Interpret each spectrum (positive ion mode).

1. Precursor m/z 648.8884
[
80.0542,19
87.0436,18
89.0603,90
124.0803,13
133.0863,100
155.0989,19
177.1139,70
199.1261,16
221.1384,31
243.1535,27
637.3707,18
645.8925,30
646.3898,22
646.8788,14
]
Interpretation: By mass alone: 89.0603 C4H9O2+, 87.0436 C4H7O2+. It comes off at 216 s.

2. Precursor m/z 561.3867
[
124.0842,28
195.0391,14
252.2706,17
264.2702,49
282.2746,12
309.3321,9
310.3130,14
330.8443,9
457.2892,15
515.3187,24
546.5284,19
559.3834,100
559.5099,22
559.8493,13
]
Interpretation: No annotation. It comes off at 597 s.

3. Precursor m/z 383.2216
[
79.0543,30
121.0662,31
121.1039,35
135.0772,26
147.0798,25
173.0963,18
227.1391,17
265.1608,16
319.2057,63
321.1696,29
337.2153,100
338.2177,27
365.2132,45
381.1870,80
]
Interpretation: The ion is C24H31O4+. It comes off at 268 s.

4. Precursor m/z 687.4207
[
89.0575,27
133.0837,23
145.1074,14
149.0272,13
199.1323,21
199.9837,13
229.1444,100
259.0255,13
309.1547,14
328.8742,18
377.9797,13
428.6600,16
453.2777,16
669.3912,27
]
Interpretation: By mass alone: 145.1074 C5H13N4O+. It comes off at 247 s.

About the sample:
Sample origin: Homo sapiens
Acquired on: maXis impact HD
This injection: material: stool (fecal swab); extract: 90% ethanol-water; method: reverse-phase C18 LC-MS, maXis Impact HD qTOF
Title: American Gut Phase 1 - Metabolomics
Keywords: human, stool, fecal, metabolome
